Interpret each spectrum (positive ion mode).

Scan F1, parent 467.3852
(142.125 152)
(145.103 124)
(159.118 155)
(173.133 73) [C13H17+]
(199.150 90)
(201.166 84)
(213.164 194) [C16H21+]
(227.180 220) [C17H23+]
(241.198 157)
(253.195 223) [C19H25+]
(255.208 108) [C14H27N2O2+]
(269.192 65)
(281.228 90)
(379.300 478)
(380.300 117)
(396.325 1000) [C27H42NO+ (H9NO3 lost)]
(397.329 255)
(414.336 153) [C27H44NO2+ (2 H2O + NH3 lost)]
-> Tentative composition C27H51N2O4+. Likely class: Steroids and steroid derivatives. (p = 0.58). tR 5.2 min.
Ranked candidates for C27H47NO4 [M+NH4]+: CCCNC(=O)CCC(C)C1CCC2C3C(O)CC4CC(O)CCC4(C)C3CC(O)C12C, p=0.12; CC(CCCC(C)C1CCC2C3C(O)CC4CC(O)CCC4(C)C3CC(O)C12C)C(N)=O (in silico), p=0.05; something else, p=0.83

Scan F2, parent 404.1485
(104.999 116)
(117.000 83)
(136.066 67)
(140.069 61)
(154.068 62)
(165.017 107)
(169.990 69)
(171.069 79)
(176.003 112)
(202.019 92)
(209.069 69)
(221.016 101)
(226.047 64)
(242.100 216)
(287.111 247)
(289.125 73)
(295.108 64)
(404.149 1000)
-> No confident formula. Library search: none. tR 0.6 min.

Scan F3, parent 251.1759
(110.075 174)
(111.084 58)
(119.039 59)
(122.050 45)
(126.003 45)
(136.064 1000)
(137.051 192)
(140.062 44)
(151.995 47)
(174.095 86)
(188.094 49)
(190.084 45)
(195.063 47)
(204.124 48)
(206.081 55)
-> Tentative formulas, best first: C12H28O3P+ (36% of fragment height). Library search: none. tR 0.8 min.

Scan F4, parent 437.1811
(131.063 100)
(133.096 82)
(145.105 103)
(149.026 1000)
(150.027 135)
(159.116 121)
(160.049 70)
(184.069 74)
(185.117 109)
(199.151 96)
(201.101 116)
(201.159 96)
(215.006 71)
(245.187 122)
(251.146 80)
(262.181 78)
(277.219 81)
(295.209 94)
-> Fragments with one fitting formula: 159.116 C12H15+, 133.096 C5H13N2O2+. No confident formula. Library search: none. tR 5.1 min.

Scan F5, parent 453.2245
(126.024 644) [C5H6N2S+•]
(135.121 113)
(139.111 234) [C9H15O+]
(149.099 120) [C7H17OS+]
(157.123 135)
(167.110 183)
(177.126 189) [C12H17O+]
(185.120 226) [C13H15N+•]
(187.112 117) [C13H15O+]
(203.126 522)
(205.123 271) [C13H17O2+]
(274.109 288) [C12H20NO4S+]
(290.102 114)
(292.125 117)
(328.207 1000)
(329.214 135) [C18H33O3S+]
(451.203 127)
(453.225 731) [C19H37N2O8S+ (precursor)]
-> Ion C19H37N2O8S+, likely [M+H]+ of C19H36N2O8S; structure open. This scan alone may not settle the call. (p = 0.80). tR 2.8 min.
Ranked candidates for C19H36N2O8S [M+H]+: C[N+](C)(C)CC(CC(=O)[O-])OC(=O)CCCCCCCCC(=O)NCCS(=O)(=O)O (in silico), p=0.15; something else, p=0.85

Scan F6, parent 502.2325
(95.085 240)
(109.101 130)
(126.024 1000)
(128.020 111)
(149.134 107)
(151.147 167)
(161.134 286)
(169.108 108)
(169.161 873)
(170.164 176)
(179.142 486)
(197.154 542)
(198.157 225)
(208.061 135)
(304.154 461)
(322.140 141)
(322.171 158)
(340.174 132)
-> Neutral losses: C6H12O6 to 322.171. Fragments with one fitting formula: 109.101 C8H13+, 95.085 C7H11+. No confident formula. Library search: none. tR 3.1 min.

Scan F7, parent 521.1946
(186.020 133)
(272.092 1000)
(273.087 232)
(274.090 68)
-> Tentative formulas, best first: C21H33N2O13+ (100% of fragment height). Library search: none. tR 1.6 min.

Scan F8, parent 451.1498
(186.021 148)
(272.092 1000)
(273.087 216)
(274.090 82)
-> Tentative formulas, best first: C19H28N2NaO7S+ (100% of fragment height). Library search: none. tR 1.6 min.

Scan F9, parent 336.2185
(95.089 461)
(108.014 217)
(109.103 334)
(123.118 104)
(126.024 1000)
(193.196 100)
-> Tentative composition C16H34NO4S+. Much of the strong signal is not assigned to this ion. tR 5.5 min.

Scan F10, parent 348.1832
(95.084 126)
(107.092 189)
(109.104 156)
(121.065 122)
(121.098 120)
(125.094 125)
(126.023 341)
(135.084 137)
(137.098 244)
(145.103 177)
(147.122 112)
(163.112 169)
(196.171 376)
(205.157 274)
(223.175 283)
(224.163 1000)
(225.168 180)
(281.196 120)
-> Tentative composition C16H30NO5S+. tR 3.2 min.

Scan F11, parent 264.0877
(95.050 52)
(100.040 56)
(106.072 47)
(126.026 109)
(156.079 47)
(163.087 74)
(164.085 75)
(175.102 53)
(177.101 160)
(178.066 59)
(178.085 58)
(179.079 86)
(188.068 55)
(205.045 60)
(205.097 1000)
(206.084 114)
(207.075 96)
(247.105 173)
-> Fragments with one fitting formula: 100.040 C4H6NO2+, 95.050 C6H7O+. No confident formula. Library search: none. tR 2.8 min.

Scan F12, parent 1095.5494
(204.086 55) [C8H14NO5+]
(337.255 120)
(462.266 1000)
(463.269 367)
(464.281 644)
(465.285 196)
(480.274 574)
(481.280 192)
(482.284 248)
(483.291 61)
(498.289 425)
(499.293 145)
(500.300 193)
(501.297 71)
(516.300 207)
(517.299 85)
(1015.604 90) [C53H88N2NaO15+ (OS2 lost)]
(1016.604 53)
-> Tentative composition C53H88N2NaO16S2+. This ion alone may not settle the call. (p = 0.52). tR 3.6 min.

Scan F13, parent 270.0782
(134.061 74) [C8H8NO+]
(147.068 54)
(148.077 216)
(160.076 91) [C10H10NO+]
(161.084 71)
(174.094 153)
(175.100 90)
(190.123 1000) [C12H16NO+ (SO3 lost)]
(191.128 171)
(270.078 47) [C12H16NO4S+ (precursor)]
-> Tentative composition C12H16NO4S+. (p = 0.65). tR 2.8 min.
Ranked candidates for C12H15NO4S [M+H]+: CC1=CC(C)(C)Nc2ccc(OS(=O)(=O)O)cc21 (in silico), p=0.13; something else, p=0.87

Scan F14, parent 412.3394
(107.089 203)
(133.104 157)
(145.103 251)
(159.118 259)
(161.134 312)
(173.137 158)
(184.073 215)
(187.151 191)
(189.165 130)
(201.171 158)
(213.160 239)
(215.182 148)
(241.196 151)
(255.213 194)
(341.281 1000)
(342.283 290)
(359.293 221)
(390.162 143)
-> Ion C24H46NO4+, likely [M+NH4]+ of C24H42O4; structure open. Much of the strong signal is not assigned to this ion. tR 5.1 min.

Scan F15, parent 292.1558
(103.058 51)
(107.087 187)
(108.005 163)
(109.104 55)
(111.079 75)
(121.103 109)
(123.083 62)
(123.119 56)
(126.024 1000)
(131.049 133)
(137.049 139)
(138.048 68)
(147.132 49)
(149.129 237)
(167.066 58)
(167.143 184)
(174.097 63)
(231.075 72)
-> Tentative composition C13H26NO4S+. Much of the strong signal is not assigned to this ion. tR 3.2 min.

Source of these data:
Source given for the study: animalia
Mass spectrometer: maXis
Preparation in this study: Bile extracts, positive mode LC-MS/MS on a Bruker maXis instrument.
Method: positive mode LC-MS/MS, maXis
Material: bile
Project: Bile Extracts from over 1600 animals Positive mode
Tags: Bile Acids, Animals, Bile Salts
Repository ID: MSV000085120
